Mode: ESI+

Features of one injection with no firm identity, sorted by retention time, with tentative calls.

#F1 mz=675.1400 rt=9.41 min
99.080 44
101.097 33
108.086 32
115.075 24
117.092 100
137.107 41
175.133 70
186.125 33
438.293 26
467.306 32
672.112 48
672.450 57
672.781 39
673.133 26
Low-mass fragments fit 137.107 C8H13N2+, 115.075 C6H11O2+, 99.080 C6H11O+.

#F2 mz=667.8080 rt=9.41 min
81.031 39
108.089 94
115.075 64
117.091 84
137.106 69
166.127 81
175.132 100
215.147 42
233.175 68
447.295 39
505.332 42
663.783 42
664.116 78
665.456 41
Low-mass fragments fit 117.091 C6H13O2+, 115.075 C6H11O2+.

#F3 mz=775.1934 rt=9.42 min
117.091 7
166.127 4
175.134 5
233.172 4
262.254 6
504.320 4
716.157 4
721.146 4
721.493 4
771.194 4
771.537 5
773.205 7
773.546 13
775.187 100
Low-mass fragments fit 117.091 C6H13O2+.

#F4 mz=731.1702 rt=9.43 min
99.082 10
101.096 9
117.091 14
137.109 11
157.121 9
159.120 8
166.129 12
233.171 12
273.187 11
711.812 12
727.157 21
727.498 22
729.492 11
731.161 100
Low-mass fragments fit 117.091 C6H13O2+, 101.096 C6H13O+.

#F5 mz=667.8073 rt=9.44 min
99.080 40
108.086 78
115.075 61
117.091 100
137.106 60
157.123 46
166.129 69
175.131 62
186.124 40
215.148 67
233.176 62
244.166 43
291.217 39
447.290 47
Low-mass fragments fit 117.091 C6H13O2+, 115.075 C6H11O2+.

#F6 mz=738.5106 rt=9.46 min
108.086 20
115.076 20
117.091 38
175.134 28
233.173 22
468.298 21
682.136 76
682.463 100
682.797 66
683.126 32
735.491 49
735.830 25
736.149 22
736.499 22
Low-mass fragments fit 117.091 C6H13O2+, 115.076 C6H11O2+.

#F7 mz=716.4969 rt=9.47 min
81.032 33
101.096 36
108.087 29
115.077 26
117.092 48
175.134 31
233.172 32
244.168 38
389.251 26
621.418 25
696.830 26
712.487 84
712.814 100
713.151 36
Low-mass fragments fit 101.096 C6H13O+.

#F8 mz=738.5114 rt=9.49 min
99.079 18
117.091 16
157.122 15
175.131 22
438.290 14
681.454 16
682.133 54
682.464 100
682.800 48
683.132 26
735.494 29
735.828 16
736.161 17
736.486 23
Low-mass fragments fit 157.122 C9H17O2+, 117.091 C6H13O2+.

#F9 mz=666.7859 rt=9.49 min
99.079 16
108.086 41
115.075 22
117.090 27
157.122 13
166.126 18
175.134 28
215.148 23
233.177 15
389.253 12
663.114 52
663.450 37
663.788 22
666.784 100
Low-mass fragments fit 157.122 C9H17O2+.

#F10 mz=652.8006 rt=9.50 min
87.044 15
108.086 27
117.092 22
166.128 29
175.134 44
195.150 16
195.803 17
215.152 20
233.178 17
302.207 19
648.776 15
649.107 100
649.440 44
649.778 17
Low-mass fragments fit 87.044 C4H7O2+.

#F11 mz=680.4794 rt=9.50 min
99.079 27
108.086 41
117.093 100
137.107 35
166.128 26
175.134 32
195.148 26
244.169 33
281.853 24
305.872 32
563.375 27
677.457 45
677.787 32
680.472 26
Low-mass fragments fit 137.107 C8H13N2+.

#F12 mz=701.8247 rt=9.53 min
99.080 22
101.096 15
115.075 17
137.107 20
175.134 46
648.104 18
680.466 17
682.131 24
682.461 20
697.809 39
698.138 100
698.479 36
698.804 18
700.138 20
Low-mass fragments fit 137.107 C8H13N2+, 115.075 C6H11O2+, 101.096 C6H13O+.

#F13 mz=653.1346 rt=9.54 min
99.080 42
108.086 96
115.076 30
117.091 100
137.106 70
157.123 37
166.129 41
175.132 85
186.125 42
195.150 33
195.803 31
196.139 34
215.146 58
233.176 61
Low-mass fragments fit 115.076 C6H11O2+, 99.080 C6H11O+.

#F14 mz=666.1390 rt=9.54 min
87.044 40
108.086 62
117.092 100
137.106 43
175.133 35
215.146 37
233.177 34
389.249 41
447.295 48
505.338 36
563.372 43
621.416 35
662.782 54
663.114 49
Low-mass fragments fit 87.044 C4H7O2+.

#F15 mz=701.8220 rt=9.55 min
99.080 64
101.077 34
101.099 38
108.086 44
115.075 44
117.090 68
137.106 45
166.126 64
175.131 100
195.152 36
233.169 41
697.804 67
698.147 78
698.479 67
Low-mass fragments fit 99.080 C6H11O+.

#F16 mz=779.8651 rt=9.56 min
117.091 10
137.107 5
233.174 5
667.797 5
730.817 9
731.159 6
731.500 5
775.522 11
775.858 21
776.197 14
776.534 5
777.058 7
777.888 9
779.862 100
Low-mass fragments fit 137.107 C8H13N2+, 117.091 C6H13O2+.

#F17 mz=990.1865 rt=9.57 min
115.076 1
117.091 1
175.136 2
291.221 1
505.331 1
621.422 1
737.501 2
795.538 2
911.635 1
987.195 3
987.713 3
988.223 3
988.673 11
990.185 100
Low-mass fragments fit 117.091 C6H13O2+, 115.076 C6H11O2+.

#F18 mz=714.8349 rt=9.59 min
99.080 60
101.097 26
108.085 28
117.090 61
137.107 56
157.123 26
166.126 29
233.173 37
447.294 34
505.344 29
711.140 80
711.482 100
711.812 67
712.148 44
Low-mass fragments fit 137.107 C8H13N2+.

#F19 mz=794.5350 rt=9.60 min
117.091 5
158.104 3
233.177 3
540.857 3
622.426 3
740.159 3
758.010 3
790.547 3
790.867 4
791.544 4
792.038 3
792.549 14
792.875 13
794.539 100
Low-mass fragments fit 117.091 C6H13O2+.

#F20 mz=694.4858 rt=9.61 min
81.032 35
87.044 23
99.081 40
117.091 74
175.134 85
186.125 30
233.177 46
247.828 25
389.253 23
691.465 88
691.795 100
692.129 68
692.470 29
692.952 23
Low-mass fragments fit 117.091 C6H13O2+, 99.081 C6H11O+, 87.044 C4H7O2+.

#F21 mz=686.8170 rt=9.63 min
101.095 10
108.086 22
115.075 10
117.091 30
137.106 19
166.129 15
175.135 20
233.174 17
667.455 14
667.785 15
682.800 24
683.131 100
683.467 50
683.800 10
Low-mass fragments fit 117.091 C6H13O2+, 115.075 C6H11O2+.

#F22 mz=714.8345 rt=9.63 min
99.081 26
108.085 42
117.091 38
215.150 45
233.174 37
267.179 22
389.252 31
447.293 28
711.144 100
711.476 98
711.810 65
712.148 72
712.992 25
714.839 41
Low-mass fragments fit 117.091 C6H13O2+.

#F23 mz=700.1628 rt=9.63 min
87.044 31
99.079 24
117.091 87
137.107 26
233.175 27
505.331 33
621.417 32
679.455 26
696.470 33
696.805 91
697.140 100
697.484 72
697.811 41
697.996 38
Low-mass fragments fit 137.107 C8H13N2+, 117.091 C6H13O2+, 87.044 C4H7O2+.

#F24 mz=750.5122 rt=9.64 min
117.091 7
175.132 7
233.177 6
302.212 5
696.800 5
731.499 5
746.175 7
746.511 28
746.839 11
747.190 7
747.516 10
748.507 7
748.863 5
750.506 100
Low-mass fragments fit 117.091 C6H13O2+.

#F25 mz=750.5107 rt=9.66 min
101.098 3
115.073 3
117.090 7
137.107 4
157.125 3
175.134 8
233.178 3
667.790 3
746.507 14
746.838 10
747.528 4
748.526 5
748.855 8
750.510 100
Low-mass fragments fit 137.107 C8H13N2+.

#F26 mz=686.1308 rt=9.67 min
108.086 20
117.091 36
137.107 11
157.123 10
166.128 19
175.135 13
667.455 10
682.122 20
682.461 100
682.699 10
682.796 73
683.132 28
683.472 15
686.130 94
Low-mass fragments fit 137.107 C8H13N2+, 117.091 C6H13O2+.

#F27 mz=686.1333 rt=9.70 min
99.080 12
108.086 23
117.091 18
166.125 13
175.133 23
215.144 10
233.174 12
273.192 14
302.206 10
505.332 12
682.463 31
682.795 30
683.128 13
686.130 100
Low-mass fragments fit 117.091 C6H13O2+.

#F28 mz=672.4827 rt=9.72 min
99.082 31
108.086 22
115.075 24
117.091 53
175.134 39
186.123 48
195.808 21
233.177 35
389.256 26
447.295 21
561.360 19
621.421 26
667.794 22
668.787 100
Low-mass fragments fit 117.091 C6H13O2+.

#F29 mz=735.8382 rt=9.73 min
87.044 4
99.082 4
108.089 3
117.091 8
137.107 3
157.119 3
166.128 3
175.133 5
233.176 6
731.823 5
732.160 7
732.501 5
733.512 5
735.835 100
Low-mass fragments fit 137.107 C8H13N2+, 117.091 C6H13O2+, 87.044 C4H7O2+.
